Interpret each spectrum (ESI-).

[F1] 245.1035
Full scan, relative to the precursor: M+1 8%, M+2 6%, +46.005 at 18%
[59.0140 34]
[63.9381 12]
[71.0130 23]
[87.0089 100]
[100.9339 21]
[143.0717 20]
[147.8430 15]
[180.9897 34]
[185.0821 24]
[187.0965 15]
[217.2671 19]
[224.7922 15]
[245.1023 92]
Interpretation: The ion is C11H17O6-. A better scan would help confirm this. Confidence 0.97. RT = 3.1 min Energy setting: 28.
Assigned peaks: 245.1023 = C11H17O6- (precursor) | 185.0821 = C9H13O4- | 143.0717 = C7H11O3- | 87.0089 = C3H3O3- | 71.0130 = C3H3O2- | 59.0140 = C2H3O2-

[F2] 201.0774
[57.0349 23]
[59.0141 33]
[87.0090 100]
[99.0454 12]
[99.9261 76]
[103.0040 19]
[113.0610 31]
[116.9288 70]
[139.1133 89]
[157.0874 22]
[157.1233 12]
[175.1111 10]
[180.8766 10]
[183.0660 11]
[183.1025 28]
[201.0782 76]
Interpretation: Ion formula probably C9H13O5-. The call may need more than this one scan. The spectrum may be mixed. RT = 3.2 min Energy setting: 28.

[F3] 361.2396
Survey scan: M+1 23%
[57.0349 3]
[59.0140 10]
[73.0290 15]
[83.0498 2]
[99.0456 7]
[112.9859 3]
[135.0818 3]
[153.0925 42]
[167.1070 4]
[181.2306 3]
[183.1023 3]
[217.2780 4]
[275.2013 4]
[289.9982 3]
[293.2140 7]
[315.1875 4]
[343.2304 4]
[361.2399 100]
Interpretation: C22H33O4-; most likely C22H34O4 as [M-H]-. No structure assigned. Confidence 0.92. RT = 3.2 min Energy setting: 28.
Assigned peaks: 361.2399 = C22H33O4- (precursor) | 275.2013 = C18H27O2- | 183.1023 = C10H15O3- | 167.1070 = C10H15O2- | 153.0925 = C9H13O2- | 135.0818 = C9H11O- | 99.0456 = C5H7O2- | 83.0498 = C5H7O- | 73.0290 = C3H5O2- | 59.0140 = C2H3O2- | 57.0349 = C3H5O-

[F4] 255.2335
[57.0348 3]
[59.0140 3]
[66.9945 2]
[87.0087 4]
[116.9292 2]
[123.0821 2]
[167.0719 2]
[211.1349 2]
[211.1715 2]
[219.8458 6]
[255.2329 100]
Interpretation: The ion is C16H31O2-. May be an in-source fragment. The spectrum may be mixed. RT = 3.2 min Energy setting: 28.

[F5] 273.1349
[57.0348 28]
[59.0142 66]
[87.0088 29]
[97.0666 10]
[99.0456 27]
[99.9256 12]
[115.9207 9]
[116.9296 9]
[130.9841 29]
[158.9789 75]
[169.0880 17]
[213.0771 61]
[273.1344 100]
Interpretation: Ion formula probably C13H21O6-. Confidence 0.51. The spectrum may be mixed. RT = 3.1 min Energy setting: 28.
Assigned peaks: 273.1344 = C13H21O6- (precursor) | 213.0771 = C10H13O5- | 169.0880 = C9H13O3- | 99.0456 = C5H7O2- | 97.0666 = C6H9O- | 87.0088 = C3H3O3- | 59.0142 = C2H3O2- | 57.0348 = C3H5O-

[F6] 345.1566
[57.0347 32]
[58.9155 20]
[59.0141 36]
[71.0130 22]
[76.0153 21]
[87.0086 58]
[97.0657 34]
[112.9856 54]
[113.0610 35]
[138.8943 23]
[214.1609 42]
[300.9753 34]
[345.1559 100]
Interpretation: Ion formula probably C16H25O8-. The call may need more than this one scan. Confidence 0.61. The spectrum may be mixed. RT = 3.1 min Energy setting: 28.
Assigned peaks: 345.1559 = C16H25O8- (precursor) | 113.0610 = C6H9O2- | 97.0657 = C6H9O- | 87.0086 = C3H3O3- | 71.0130 = C3H3O2- | 59.0141 = C2H3O2- | 57.0347 = C3H5O-

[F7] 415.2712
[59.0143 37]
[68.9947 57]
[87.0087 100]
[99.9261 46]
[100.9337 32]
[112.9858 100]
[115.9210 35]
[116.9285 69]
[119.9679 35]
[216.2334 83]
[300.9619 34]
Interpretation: Ion formula probably C22H39O7-. Some main peaks are unassigned, so the spectrum may be mixed. The spectrum may be mixed. RT = 3.2 min Energy setting: 28.

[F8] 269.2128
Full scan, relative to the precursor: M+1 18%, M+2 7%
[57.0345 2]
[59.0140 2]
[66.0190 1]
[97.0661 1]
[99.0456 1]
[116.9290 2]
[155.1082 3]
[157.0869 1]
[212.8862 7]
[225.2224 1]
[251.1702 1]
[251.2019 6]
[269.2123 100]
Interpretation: Ion formula probably C16H29O3-. May be an in-source fragment. Confidence 0.85. RT = 3.2 min Energy setting: 28.
Assigned peaks: 269.2123 = C16H29O3- (precursor) | 251.2019 = C16H27O2- | 225.2224 = C15H29O- | 157.0869 = C8H13O3- | 155.1082 = C9H15O2- | 99.0456 = C5H7O2- | 97.0661 = C6H9O- | 59.0140 = C2H3O2- | 57.0345 = C3H5O-

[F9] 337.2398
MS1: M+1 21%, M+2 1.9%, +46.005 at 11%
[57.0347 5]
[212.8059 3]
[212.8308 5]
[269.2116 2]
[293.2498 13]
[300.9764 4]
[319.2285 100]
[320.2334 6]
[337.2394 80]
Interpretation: C20H33O4-; most likely C20H34O4 as [M-H]-. No structure assigned. A better scan would help confirm this. Confidence 0.92. RT = 3.2 min Energy setting: 28.
Assigned peaks: 337.2394 = C20H33O4- (precursor) | 319.2285 = C20H31O3- | 293.2498 = C19H33O2- | 57.0347 = C3H5O-

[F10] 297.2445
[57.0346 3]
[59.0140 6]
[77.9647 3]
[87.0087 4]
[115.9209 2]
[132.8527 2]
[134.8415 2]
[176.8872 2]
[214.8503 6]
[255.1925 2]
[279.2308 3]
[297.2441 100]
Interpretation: Ion formula probably C18H33O3-. The spectrum may be mixed. RT = 3.1 min Energy setting: 28.

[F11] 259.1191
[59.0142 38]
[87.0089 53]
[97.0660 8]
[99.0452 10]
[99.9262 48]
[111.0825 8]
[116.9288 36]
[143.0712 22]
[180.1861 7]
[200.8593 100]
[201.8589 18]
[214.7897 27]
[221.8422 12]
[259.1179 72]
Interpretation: Ion formula probably C12H19O6-. The call may need more than this one scan. Some main peaks are unassigned, so the spectrum may be mixed. The spectrum may be mixed. RT = 3.1 min Energy setting: 28.

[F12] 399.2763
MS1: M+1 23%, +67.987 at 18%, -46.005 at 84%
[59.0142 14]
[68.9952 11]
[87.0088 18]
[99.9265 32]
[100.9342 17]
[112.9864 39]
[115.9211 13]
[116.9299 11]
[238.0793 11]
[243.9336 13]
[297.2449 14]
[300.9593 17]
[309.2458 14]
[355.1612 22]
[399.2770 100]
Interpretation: Ion formula probably C22H39O6-. Another ion of the same compound would help confirm this. Some main peaks are unassigned, so the spectrum may be mixed. RT = 3.1 min Energy setting: 28.

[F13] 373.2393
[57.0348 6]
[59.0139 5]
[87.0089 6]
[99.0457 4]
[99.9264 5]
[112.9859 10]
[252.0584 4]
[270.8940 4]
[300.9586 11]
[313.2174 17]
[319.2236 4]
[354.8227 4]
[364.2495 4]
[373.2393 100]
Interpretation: Ion formula probably C23H33O4-. A better scan would help confirm this. The spectrum may be mixed. RT = 3.2 min Energy setting: 28.

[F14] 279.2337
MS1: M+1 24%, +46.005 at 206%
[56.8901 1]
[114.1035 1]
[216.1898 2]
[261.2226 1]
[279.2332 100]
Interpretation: Ion formula probably C18H31O2-. A better scan would help confirm this. RT = 3.1 min Energy setting: 28.

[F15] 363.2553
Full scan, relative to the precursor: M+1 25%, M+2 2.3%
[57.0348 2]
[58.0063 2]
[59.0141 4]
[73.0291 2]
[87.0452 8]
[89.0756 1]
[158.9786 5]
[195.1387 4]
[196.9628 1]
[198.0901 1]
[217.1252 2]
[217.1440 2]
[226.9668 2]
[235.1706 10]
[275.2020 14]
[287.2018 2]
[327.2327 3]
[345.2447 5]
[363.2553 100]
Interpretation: Likely the lipid FA 22:4;O2 (C22H36O4, [M-H]-). Confidence 0.80. RT = 3.2 min Energy setting: 28.
Assigned peaks: 363.2553 = C22H35O4- (precursor) | 345.2447 = C22H33O3- | 327.2327 = C22H31O2- | 287.2018 = C19H27O2- | 275.2020 = C18H27O2- | 235.1706 = C15H23O2- | 217.1440 = C11H21O4- | 195.1387 = C12H19O2- | 87.0452 = C4H7O2- | 73.0291 = C3H5O2- | 59.0141 = C2H3O2- | 57.0348 = C3H5O-

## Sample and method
Species: Mus musculus
Acquired on: Thermo Q Exactive HF hybrid Orbitrap
Study design: Lipidomics of liver from wild-type and Cyp2c44 knockout mice on standard chow, testing whether loss of the epoxygenase changes hepatic lipid and fatty acid levels. Liver homogenates were analysed in positive and negative ionisation modes.
Material: liver
Medium: standard chow diet
Dataset: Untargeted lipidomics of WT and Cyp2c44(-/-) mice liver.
